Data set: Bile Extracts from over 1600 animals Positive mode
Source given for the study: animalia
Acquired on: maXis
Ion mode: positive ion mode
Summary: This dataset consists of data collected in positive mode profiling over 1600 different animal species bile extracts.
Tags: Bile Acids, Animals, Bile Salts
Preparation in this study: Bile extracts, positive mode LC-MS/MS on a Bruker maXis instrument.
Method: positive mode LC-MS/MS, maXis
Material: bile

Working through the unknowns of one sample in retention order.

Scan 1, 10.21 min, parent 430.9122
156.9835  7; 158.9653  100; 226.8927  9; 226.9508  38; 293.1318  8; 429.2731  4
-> Reads as salt cluster ion (C6O6F9Na4+).

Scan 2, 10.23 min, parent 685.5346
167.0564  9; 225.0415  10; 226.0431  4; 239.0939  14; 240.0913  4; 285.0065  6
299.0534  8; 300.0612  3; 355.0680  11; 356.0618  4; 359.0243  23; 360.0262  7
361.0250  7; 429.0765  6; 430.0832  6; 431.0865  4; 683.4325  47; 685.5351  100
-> Ion formula probably C41H74NaO6+. This spectrum alone may not be enough to confirm it.

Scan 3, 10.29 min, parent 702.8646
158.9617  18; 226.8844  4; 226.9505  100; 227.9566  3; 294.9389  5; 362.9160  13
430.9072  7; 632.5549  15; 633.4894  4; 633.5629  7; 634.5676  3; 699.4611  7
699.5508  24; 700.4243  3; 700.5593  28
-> Reads as salt cluster ion (C10O10F15Na6+).

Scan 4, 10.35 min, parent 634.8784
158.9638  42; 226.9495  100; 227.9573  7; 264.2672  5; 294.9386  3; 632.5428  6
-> Likely inorganic or metal-containing ion.

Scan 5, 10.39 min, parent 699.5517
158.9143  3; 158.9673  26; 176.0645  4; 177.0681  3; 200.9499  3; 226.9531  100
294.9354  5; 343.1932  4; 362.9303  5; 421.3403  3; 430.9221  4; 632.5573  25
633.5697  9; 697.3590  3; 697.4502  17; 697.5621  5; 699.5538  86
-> Likely inorganic or metal-containing ion.

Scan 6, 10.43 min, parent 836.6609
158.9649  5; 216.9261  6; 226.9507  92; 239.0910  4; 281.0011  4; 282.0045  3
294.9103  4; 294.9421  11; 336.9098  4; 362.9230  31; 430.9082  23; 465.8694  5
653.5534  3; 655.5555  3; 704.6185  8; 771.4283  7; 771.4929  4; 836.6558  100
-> The ion is C47H91NNaO9+. This ion alone may not settle the call. Much of the strong signal is not assigned to this ion.

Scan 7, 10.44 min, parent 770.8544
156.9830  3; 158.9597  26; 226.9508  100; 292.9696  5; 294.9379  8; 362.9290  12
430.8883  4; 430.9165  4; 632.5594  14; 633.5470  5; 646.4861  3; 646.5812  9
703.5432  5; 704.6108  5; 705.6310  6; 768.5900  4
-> Reads as salt cluster ion (C11H7O18F6Na10+).

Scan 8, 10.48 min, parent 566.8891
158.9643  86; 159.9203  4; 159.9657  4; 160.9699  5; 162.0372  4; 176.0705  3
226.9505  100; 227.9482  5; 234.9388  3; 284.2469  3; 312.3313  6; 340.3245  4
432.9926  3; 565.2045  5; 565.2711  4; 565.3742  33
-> Reads as salt cluster ion (C8O8F12Na5+).

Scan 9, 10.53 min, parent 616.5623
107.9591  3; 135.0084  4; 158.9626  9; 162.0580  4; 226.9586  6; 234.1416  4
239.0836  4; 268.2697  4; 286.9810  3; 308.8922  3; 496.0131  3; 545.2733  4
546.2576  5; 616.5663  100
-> Ion formula probably C40H74NO3+. A better scan would help confirm this.

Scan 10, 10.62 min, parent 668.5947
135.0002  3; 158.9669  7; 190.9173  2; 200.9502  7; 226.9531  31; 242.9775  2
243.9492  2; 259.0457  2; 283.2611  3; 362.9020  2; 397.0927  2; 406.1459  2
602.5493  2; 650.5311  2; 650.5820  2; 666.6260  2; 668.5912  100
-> Likely inorganic or metal-containing ion.

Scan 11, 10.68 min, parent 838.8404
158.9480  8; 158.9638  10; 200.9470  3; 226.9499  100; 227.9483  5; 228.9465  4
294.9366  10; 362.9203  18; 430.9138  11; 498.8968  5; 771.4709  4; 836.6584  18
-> Reads as salt cluster ion (C12H8O20F6Na11+).

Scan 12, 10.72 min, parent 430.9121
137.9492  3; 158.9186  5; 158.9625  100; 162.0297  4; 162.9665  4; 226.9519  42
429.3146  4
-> Likely inorganic or metal-containing ion.

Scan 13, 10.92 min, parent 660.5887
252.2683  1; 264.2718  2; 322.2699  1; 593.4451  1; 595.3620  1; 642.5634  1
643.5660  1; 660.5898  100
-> Ion formula probably C40H79NNaO4+.

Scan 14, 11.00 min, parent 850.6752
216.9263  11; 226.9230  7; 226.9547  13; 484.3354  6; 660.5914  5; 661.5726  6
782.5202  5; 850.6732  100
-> Ion formula probably C50H93NO7P+. A better scan would help confirm this.

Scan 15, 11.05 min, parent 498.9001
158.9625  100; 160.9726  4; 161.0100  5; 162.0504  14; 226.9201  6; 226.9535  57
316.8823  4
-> Likely inorganic or metal-containing ion.

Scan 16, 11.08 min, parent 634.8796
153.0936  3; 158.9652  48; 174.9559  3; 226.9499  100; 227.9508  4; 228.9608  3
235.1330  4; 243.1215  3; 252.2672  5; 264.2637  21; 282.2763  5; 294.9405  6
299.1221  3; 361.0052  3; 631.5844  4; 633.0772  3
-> Likely inorganic or metal-containing ion.

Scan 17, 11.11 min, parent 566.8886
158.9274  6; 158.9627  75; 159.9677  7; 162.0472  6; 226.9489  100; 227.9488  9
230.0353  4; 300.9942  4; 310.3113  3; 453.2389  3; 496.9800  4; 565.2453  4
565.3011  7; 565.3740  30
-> Reads as salt cluster ion (C8O8F12Na5+).

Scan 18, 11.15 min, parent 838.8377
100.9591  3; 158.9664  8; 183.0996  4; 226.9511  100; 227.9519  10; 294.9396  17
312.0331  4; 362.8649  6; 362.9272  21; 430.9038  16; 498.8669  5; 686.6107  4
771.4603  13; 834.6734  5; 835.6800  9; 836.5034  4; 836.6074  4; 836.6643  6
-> Reads as salt cluster ion (C12H8O20F6Na11+).

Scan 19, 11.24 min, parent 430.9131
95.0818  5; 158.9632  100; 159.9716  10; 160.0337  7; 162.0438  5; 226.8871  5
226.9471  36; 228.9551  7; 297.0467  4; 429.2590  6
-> Likely inorganic or metal-containing ion.

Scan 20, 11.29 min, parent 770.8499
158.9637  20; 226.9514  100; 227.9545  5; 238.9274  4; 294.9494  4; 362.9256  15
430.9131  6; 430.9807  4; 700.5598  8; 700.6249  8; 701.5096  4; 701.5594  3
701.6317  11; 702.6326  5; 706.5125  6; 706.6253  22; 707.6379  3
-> Reads as salt cluster ion (C11H7O18F6Na10+).

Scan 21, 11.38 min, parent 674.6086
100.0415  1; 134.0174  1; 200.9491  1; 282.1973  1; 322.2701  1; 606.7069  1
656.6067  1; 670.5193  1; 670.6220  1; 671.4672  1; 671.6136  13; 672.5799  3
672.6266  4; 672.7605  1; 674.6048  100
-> Likely inorganic or metal-containing ion.

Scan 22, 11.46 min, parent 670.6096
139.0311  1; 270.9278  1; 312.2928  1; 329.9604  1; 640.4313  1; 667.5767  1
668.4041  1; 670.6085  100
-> The ion is C42H81NNaO3+. This ion alone may not settle the call.

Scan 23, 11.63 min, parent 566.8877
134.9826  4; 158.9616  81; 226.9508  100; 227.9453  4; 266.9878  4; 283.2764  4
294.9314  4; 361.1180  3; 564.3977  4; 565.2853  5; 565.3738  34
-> Likely inorganic or metal-containing ion.

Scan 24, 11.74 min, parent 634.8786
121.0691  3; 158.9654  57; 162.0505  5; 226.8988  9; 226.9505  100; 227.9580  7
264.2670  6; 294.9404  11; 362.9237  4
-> Likely inorganic or metal-containing ion.

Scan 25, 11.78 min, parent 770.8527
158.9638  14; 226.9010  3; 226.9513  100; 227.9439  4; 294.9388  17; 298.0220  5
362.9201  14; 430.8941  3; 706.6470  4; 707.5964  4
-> Reads as salt cluster ion (C11H7O18F6Na10+).
